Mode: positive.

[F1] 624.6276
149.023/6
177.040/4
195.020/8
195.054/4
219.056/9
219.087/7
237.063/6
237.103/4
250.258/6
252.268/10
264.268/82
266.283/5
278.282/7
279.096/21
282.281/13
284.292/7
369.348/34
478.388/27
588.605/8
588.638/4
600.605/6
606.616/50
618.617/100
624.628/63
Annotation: Composition C40H82NO3+; not identified further. RT 521 s.

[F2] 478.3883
88.113/100 [C5H14N+]
133.101/5 [C10H13+]
135.118/6 [C10H15+]
147.115/6
149.022/16 [C8H5O3+]
149.139/5
161.132/5 [C12H17+]
175.151/4
177.042/19
195.019/15
195.053/13
209.085/3
215.182/3
219.056/30
237.065/13
237.099/8
243.217/4
279.095/31
279.157/7 [C16H23O4+]
369.358/33
478.393/18 [C29H52NO4+ (precursor)]
Annotation: Tentative composition C29H52NO4+. A better scan would help confirm this. RT 521 s.

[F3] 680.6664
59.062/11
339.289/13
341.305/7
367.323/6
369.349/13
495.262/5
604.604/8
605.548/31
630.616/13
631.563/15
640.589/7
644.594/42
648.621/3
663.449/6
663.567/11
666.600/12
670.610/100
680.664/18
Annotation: Reads as inorganic or metal-containing ion. A better scan would help confirm this. RT 513 s.

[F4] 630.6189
214.248/5
224.236/8 [C15H30N+]
236.234/41
250.249/6
252.268/10 [C17H34N+]
262.255/3
264.268/100 [C18H34N+]
282.278/6 [C18H36NO+]
282.295/3
586.587/7 [C40H76NO+ loss of C2H4O]
604.599/74 [C40H78NO2+ loss of C2H2]
612.609/19 [C42H78NO+ loss of H2O]
630.620/50 [C42H80NO2+ (precursor)]
Annotation: Tentative composition C42H80NO2+. A better scan would help confirm this. RT 513 s.

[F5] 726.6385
301.218/4
319.228/7 [C20H31O3+]
369.351/100 [C27H45+]
687.569/6
722.605/30
726.637/67 [C47H84NO4+ (precursor)]
Annotation: Tentative composition C47H84NO4+. A better scan would help confirm this. RT 515 s.

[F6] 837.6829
184.074/5
654.616/7
778.609/16 [C44H86NNaO6P+ loss of C3H9N]
797.689/1
815.701/14
835.001/1
837.681/100 [C47H95N2NaO6P+ (precursor)]
Annotation: Likely the lipid SM 42:1;O2 (C47H95N2O6P, [M+Na]+). RT 516 s.

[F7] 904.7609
184.073/13
277.216/2 [C18H29O2+]
369.351/19 [C27H45+]
489.355/2 [C30H49O5+]
491.372/2
505.389/1
575.500/16 [C37H67O4+]
587.466/5 [C37H63O5+]
589.481/6 [C37H65O5+]
613.480/14
615.497/5 [C39H67O5+]
644.597/2 [C42H78NO3+]
663.564/2
670.608/4 [C44H80NO3+]
698.608/17 [C45H80NO4+]
739.632/42
745.597/10 [C46H81O7+]
755.611/2
769.625/2
817.710/2
841.712/43
851.710/5 [C55H95O6+ loss of 2 H2O + NH3]
869.718/23 [C55H97O7+ loss of H2O + NH3]
904.755/100 [C55H102NO8+ (precursor)]
Annotation: Tentative composition C55H102NO8+. A better scan would help confirm this. RT 514 s.

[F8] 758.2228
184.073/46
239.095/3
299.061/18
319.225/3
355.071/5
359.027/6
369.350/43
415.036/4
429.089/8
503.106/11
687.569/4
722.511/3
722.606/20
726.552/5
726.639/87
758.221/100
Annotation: Reads as siloxane background ion. A better scan would help confirm this. RT 516 s.

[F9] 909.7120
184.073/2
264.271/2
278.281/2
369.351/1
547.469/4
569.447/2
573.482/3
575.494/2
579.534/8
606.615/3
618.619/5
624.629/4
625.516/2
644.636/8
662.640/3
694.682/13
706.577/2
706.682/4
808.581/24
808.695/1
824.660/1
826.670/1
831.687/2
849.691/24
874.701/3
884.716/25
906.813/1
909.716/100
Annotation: Tentative composition C55H98NaO8+. Another ion of the same compound would help confirm this. RT 522 s.

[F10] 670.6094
233.226/3
259.240/3
264.267/8
277.221/3
311.294/6 [C20H39O2+]
313.289/4 [C23H37+]
339.288/21
341.301/12
367.318/12
369.352/16
477.443/3
604.601/11
605.548/49
623.565/2
630.615/22
631.561/26
640.589/15
644.593/79
645.627/3
648.622/3
649.571/3
663.451/5
663.564/16
666.598/12
666.635/13
670.610/100 [C42H81NNaO3+ (precursor)]
Annotation: C42H81NNaO3+; most likely C42H81NO3 as [M+Na]+. No structure assigned. A better scan would help confirm this. RT 513 s.

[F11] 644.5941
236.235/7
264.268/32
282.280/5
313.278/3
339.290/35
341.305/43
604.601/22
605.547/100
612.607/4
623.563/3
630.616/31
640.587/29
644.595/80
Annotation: Tentative composition C40H79NNaO3+. RT 513 s.

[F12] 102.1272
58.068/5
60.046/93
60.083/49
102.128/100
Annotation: Tentative composition C6H16N+. Some main peaks are unassigned, so the spectrum may be mixed. RT 520 s.

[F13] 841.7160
184.072/25 [C5H15NO4P+]
250.253/4 [C17H32N+]
252.268/2
264.268/22 [C18H34N+]
282.279/4 [C18H36NO+]
600.607/7 [C41H78NO+]
618.618/63 [C41H80NO2+]
636.628/10 [C41H82NO3+]
823.714/2
841.712/100 [C49H98N2O6P+ (precursor)]
Annotation: Tentative composition C49H98N2O6P+. RT 525 s.

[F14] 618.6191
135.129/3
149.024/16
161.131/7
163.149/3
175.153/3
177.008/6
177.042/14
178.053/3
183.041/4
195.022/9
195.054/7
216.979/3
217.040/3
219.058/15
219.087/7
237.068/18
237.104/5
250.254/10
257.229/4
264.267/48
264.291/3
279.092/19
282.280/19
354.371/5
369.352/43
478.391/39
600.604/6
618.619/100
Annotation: Tentative composition C41H80NO2+. RT 521 s.

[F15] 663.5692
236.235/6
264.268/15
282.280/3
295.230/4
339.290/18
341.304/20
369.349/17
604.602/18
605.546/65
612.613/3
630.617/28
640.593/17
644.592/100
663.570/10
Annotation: Tentative composition C45H75O3+. A better scan would help confirm this. Some main peaks are unassigned, so the spectrum may be mixed. RT 513 s.

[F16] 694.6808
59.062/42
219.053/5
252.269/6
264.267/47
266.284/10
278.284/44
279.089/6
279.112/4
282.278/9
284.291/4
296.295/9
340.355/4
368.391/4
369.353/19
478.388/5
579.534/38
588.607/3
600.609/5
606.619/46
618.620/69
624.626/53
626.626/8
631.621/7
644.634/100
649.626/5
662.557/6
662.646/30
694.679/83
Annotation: Reads as inorganic or metal-containing ion. A better scan would help confirm this. RT 521 s.

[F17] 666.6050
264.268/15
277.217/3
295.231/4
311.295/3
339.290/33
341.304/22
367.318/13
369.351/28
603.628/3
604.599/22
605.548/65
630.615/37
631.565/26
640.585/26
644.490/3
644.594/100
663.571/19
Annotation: Reads as inorganic or metal-containing ion. RT 513 s.

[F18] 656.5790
149.023/100 [C8H5O3+]
167.034/32 [C8H7O4+]
191.070/10 [C11H11O3+]
209.082/11 [C11H13O4+]
279.158/17 [C16H23O4+]
301.136/4
301.160/4
355.264/7 [C24H35O2+]
367.168/4
383.318/8
391.287/44
411.349/8 [C25H47O4+]
413.264/70
439.378/8 [C27H51O4+]
475.292/5
492.389/3
492.403/7
656.587/31 [C39H78NO6+ (precursor)]
Annotation: Tentative composition C39H78NO6+. RT 526 s.

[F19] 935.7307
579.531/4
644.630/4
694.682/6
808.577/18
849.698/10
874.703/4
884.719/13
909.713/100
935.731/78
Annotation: Tentative composition C57H100NaO8+. RT 522 s.

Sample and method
Organism: Homo sapiens
Material: plasma
Study: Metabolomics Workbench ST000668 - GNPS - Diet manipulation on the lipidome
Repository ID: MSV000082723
